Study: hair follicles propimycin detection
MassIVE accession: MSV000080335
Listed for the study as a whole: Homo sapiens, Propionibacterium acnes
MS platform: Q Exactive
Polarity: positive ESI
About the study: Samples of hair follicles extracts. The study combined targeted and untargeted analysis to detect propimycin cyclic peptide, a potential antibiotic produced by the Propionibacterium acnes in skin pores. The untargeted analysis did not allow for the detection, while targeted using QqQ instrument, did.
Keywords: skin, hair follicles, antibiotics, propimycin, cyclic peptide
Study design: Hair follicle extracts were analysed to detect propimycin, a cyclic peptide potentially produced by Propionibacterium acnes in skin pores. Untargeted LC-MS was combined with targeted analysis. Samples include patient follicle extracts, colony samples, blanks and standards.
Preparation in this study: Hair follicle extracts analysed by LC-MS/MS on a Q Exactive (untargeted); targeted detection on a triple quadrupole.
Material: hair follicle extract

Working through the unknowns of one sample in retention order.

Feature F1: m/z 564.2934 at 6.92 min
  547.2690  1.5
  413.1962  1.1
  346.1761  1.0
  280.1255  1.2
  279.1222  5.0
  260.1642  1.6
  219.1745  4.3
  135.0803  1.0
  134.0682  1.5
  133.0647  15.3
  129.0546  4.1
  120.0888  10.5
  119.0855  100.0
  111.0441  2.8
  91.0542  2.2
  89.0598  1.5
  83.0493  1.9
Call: Ion formula probably C33H42NO7+. Estimated probability 0.60.
Fragment ions: 119.0855 C9H11+; 129.0546 C6H9O3+; 133.0647 C9H9O+; 219.1745 C15H23O+; 279.1222 C15H19O5+

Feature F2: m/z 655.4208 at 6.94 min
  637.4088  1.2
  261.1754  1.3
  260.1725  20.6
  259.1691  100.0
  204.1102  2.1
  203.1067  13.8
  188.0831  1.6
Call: Candidate ion formulas, none certain: C40H55N4O4+ (score 0.11, explains 95%).

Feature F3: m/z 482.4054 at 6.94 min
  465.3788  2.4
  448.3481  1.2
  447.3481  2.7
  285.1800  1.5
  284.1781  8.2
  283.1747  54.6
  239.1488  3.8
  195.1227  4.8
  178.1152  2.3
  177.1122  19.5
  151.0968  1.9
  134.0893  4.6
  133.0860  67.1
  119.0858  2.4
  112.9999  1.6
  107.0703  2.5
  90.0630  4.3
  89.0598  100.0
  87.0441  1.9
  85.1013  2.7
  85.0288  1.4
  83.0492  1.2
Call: C25H56NO7+; most likely C25H52O7 as [M+NH4]+. No structure assigned. Class: Organooxygen compounds. Estimated probability 0.88.
Ranked candidates for C25H52O7 [M+NH4]+: CCCCCCCCCCCCCOCCOCCOCCOCCOCCOCCO (0.27); CCCCCCCCCCCC(C)OCCOCCOCCOCCOCCOCCO (in silico) (0.08); other (0.65)
Fragment ions: 195.1227 C8H19O5+; 283.1747 C12H27O7+

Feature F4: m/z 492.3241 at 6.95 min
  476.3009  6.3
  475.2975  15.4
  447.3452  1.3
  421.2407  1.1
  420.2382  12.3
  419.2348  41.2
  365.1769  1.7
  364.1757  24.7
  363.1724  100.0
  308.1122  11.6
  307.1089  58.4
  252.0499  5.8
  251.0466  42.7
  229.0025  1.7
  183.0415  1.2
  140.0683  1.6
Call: [M+NH4]+ of C28H43O4P; best candidate, uncertain: bis(2,4-ditert-butylphenyl) hydrogen phosphate, CC(C)(C)c1ccc(OP(=O)(O)Oc2ccc(C(C)(C)C)cc2C(C)(C)C)c(C(C)(C)C)c1. Estimated probability 0.64.
Ranked candidates for C28H43O4P [M+NH4]+: bis(2,4-ditert-butylphenyl) hydrogen phosphate, CC(C)(C)c1ccc(OP(=O)(O)Oc2ccc(C(C)(C)C)cc2C(C)(C)C)c(C(C)(C)C)c1 (0.64); bis(2,6-ditert-butylphenyl) hydrogen phosphate, CC(C)(C)c1cccc(C(C)(C)C)c1OP(=O)(O)Oc1c(C(C)(C)C)cccc1C(C)(C)C (0.04); bis(3,5-ditert-butylphenyl) hydrogen phosphate, CC(C)(C)c1cc(OP(=O)(O)Oc2cc(C(C)(C)C)cc(C(C)(C)C)c2)cc(C(C)(C)C)c1 (0.03); other (0.29)
Fragment ions: 251.0466 C12H12O4P+; 307.1089 C16H20O4P+; 363.1724 C20H28O4P+; 419.2348 C24H36O4P+ (loss of C4H11N); 475.2975 C28H44O4P+ (loss of NH3)

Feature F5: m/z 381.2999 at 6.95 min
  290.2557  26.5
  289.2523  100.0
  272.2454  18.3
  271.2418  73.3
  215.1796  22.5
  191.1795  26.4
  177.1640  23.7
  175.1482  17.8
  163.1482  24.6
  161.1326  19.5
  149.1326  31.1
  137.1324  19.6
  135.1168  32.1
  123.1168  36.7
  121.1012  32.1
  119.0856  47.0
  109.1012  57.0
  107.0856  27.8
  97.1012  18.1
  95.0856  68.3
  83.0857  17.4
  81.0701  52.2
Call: C23H41O4+; most likely C23H40O4 as [M+H]+. No structure assigned. Estimated probability 0.83.
Fragment ions: 81.0701 C6H9+; 83.0857 C6H11+; 95.0856 C7H11+; 97.1012 C7H13+; 107.0856 C8H11+; 109.1012 C8H13+; 119.0856 C9H11+; 137.1324 C10H17+; 149.1326 C11H17+; 161.1326 C12H17+; 163.1482 C12H19+; 175.1482 C13H19+; 177.1640 C13H21+; 191.1795 C14H23+; 271.2418 C20H31+; 289.2523 C20H33O+ (loss of C3H8O3)

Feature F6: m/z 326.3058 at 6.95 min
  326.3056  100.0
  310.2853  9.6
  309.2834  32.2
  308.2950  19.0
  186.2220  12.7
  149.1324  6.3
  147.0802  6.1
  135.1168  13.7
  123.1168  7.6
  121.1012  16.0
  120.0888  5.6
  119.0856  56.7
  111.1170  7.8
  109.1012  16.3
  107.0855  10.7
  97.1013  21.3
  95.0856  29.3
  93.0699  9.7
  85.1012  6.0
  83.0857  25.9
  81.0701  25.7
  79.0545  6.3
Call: A weak lead: NAE 18:1, C20H39NO2, [M+H]+. Estimated probability 0.50.
Fragment ions: 79.0545 C6H7+; 81.0701 C6H9+; 83.0857 C6H11+; 85.1012 C6H13+; 93.0699 C7H9+; 95.0856 C7H11+; 97.1013 C7H13+; 107.0855 C8H11+; 109.1012 C8H13+; 111.1170 C8H15+; 119.0856 C9H11+; 149.1324 C11H17+; 186.2220 C12H28N+; 308.2950 C20H38NO+ (loss of H2O); 326.3056 precursor

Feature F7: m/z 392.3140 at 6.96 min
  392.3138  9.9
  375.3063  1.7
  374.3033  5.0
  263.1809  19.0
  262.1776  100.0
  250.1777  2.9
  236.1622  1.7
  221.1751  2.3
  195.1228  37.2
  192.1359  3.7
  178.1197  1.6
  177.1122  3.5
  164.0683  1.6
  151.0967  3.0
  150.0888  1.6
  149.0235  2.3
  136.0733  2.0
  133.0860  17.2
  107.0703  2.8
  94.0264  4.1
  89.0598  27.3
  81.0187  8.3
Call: Ion formula probably C22H43NNaO3+. Estimated probability 0.51.
Fragment ions: 94.0264 C3H5NNaO+; 262.1776 C14H25NNaO2+; 374.3033 C22H41NNaO2+ (loss of H2O); 392.3138 precursor

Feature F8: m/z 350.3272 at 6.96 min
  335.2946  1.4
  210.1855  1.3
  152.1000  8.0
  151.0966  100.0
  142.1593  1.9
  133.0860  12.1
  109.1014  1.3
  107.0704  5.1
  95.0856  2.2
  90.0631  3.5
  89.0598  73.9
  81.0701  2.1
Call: [M+NH4]+ of C19H40O4; a weak lead is 2-[2-(2-tridecoxyethoxy)ethoxy]ethanol, CCCCCCCCCCCCCOCCOCCOCCO or something close to it. Estimated probability 0.50.
Ranked candidates for C19H40O4 [M+NH4]+: 2-[2-(2-tridecoxyethoxy)ethoxy]ethanol, CCCCCCCCCCCCCOCCOCCOCCO (0.50); 2-[2-(2-tridecan-2-yloxyethoxy)ethoxy]ethanol, CCCCCCCCCCCC(C)OCCOCCOCCO (0.09); other (0.41)
Fragment ions: 107.0704 C4H11O3+; 151.0966 C6H15O4+

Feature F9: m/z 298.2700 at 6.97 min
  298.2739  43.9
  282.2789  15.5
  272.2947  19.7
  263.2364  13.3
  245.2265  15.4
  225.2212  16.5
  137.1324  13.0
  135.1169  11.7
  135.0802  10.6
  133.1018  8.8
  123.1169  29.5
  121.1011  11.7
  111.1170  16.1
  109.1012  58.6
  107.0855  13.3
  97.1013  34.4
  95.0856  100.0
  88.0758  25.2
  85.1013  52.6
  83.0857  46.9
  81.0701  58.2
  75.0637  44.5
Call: Fragments with one fitting formula: 97.1013 C7H13+, 95.0856 C7H11+, 88.0758 C4H10NO+, 85.1013 C6H13+, 83.0857 C6H11+, 81.0701 C6H9+.

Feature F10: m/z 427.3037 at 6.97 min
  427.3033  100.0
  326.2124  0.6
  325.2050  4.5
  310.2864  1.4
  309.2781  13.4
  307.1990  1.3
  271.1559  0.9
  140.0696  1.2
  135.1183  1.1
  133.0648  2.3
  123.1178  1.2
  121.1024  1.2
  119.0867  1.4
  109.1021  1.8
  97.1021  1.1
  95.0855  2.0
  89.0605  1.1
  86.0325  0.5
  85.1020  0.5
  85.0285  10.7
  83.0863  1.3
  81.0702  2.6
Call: C22H44NaO6+; most likely C22H44O6 as [M+Na]+. No structure assigned. This ion alone may not settle the call. Estimated probability 0.72.
Fragment ions: 81.0702 C6H9+; 83.0863 C6H11+; 85.0285 C4H5O2+; 95.0855 C7H11+; 97.1021 C7H13+; 109.1021 C8H13+; 133.0648 C9H9O+; 427.3033 precursor

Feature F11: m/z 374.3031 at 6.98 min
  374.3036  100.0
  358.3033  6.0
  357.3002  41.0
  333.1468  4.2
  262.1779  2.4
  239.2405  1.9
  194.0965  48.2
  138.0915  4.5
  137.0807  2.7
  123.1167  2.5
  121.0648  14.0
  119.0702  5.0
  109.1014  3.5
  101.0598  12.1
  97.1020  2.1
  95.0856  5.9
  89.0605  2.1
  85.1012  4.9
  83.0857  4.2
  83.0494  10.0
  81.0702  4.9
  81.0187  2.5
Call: Ion formula probably C24H40NO2+. This scan alone may not settle the call.

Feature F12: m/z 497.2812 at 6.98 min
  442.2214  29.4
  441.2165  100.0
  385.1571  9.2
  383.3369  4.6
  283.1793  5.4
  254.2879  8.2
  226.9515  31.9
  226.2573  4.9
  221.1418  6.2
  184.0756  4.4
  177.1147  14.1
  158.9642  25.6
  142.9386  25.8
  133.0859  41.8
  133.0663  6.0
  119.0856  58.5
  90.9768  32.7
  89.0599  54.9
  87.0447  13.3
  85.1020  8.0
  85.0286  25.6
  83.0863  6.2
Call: Fragments with one fitting formula: 119.0856 C9H11+, 89.0599 C4H9O2+, 87.0447 C4H7O2+, 85.1020 C6H13+, 85.0286 C4H5O2+, 83.0863 C6H11+. Commonly read as 89.0599 (polyethylene glycol unit), though other structures fit.

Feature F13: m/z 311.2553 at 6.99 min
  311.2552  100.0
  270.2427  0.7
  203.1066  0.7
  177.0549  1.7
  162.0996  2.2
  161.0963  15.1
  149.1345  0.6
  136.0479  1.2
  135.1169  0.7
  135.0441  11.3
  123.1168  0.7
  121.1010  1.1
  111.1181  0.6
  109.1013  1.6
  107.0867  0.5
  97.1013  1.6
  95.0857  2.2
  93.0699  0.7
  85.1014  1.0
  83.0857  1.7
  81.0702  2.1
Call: Composition C17H36NaO3+; not identified further. This ion alone may not settle the call.

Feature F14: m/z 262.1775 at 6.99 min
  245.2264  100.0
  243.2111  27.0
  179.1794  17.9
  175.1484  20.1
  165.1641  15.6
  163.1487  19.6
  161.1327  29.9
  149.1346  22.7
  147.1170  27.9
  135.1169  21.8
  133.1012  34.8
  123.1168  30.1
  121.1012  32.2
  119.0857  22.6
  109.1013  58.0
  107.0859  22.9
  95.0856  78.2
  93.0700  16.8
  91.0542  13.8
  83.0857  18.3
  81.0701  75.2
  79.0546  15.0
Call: Fragments with one fitting formula: 165.1641 C12H21+, 163.1487 C12H19+, 109.1013 C8H13+, 107.0859 C8H11+, 95.0856 C7H11+, 93.0700 C7H9+, 83.0857 C6H11+, 81.0701 C6H9+, 79.0546 C6H7+.

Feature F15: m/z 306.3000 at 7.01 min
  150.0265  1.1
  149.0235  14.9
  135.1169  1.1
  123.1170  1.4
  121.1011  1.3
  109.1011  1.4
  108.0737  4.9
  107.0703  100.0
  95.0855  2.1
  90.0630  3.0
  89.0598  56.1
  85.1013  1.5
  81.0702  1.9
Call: [M+NH4]+ of C17H36O3; a weak lead is 2-(2-tridecoxyethoxy)ethanol, CCCCCCCCCCCCCOCCOCCO or something close to it. Estimated probability 0.63.
Ranked candidates for C17H36O3 [M+NH4]+: 2-(2-tridecoxyethoxy)ethanol, CCCCCCCCCCCCCOCCOCCO (0.63); other (0.37)
Fragment ions: 107.0703 C4H11O3+

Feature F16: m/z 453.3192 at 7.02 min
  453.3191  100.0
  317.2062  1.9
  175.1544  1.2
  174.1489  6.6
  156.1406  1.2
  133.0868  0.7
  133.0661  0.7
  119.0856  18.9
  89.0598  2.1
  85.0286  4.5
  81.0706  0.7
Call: Fragments with one fitting formula: 119.0856 C9H11+, 89.0598 C4H9O2+, 85.0286 C4H5O2+.

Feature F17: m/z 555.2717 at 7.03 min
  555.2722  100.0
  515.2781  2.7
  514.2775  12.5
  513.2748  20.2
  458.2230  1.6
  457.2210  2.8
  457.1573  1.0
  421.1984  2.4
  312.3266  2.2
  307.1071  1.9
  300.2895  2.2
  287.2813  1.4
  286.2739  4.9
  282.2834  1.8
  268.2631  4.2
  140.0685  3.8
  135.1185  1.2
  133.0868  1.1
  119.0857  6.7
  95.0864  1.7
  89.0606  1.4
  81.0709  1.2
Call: Fragments with one fitting formula: 133.0868 C6H13O3+, 119.0857 C9H11+, 95.0864 C7H11+, 89.0606 C4H9O2+.

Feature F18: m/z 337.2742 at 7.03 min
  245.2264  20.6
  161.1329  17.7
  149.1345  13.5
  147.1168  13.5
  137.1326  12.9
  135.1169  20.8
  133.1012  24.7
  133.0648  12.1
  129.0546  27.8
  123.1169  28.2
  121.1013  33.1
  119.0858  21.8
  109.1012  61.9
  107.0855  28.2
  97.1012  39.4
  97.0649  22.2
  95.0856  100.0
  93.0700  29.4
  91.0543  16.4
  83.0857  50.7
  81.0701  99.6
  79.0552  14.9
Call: Candidate ion formulas, none certain: C21H37O3+ (score 0.90, explains 97%). If C21H37O3+: fragments: 245.2264 C18H29+, 161.1329 C12H17+, 147.1168 C11H15+, 137.1326 C10H17+, 133.1012 C10H13+, 133.0648 C9H9O+, 129.0546 C6H9O3+, 119.0858 C9H11+, 109.1012 C8H13+, 107.0855 C8H11+, 97.1012 C7H13+, 97.0649 C6H9O+, 95.0856 C7H11+, 93.0700 C7H9+, 91.0543 C7H7+, 83.0857 C6H11+, 81.0701 C6H9+, 79.0552 C6H7+.

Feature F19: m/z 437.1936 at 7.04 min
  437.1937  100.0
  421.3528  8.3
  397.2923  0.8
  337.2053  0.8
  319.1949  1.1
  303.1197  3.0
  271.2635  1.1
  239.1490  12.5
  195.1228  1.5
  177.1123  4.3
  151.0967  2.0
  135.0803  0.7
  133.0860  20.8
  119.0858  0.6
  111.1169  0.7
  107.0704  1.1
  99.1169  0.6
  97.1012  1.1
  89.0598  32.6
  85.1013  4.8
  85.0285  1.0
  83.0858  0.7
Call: Ion formula probably C24H30NaO6+. This ion alone may not settle the call. Estimated probability 0.87.
Fragment ions: 85.1013 C6H13+; 151.0967 C6H15O4+; 195.1228 C8H19O5+; 239.1490 C10H23O6+; 303.1197 C15H20NaO5+; 437.1937 precursor

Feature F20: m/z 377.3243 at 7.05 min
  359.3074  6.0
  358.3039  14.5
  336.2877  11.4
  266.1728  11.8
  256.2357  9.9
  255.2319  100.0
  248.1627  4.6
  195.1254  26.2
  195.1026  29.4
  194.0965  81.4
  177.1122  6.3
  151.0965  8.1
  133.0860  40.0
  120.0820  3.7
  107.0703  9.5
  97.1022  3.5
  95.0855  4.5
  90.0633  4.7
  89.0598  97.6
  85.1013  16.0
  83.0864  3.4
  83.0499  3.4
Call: Composition C21H45O5+; not identified further. This scan alone may not settle the call.

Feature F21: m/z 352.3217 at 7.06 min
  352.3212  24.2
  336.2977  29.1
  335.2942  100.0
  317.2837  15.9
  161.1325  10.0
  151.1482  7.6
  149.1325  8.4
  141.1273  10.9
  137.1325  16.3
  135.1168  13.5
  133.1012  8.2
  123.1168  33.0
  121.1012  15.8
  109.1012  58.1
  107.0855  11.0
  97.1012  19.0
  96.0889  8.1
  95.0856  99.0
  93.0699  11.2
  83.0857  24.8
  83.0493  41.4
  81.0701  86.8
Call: A weak lead: FA 22:3, C22H38O2, [M+NH4]+. Estimated probability 0.54.
Fragment ions: 81.0701 C6H9+; 83.0493 C5H7O+; 83.0857 C6H11+; 93.0699 C7H9+; 95.0856 C7H11+; 97.1012 C7H13+; 107.0855 C8H11+; 109.1012 C8H13+; 133.1012 C10H13+; 137.1325 C10H17+; 141.1273 C9H17O+; 149.1325 C11H17+; 151.1482 C11H19+; 161.1325 C12H17+; 317.2837 C22H37O+ (loss of H2O + NH3); 335.2942 C22H39O2+ (loss of NH3); 352.3212 precursor

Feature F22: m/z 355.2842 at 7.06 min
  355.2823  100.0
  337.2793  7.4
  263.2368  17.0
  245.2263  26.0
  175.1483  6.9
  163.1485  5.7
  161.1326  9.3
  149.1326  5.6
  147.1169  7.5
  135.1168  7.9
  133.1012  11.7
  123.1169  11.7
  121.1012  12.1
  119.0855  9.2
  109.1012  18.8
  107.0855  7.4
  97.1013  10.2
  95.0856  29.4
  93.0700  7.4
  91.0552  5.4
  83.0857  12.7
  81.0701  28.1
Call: C21H39O4+; most likely C21H38O4 as [M+H]+. No structure assigned. Estimated probability 0.95.
Fragment ions: 81.0701 C6H9+; 83.0857 C6H11+; 91.0552 C7H7+; 93.0700 C7H9+; 95.0856 C7H11+; 97.1013 C7H13+; 107.0855 C8H11+; 109.1012 C8H13+; 119.0855 C9H11+; 133.1012 C10H13+; 147.1169 C11H15+; 149.1326 C11H17+; 161.1326 C12H17+; 163.1485 C12H19+; 175.1483 C13H19+; 245.2263 C18H29+; 263.2368 C18H31O+ (loss of C3H8O3); 355.2823 precursor
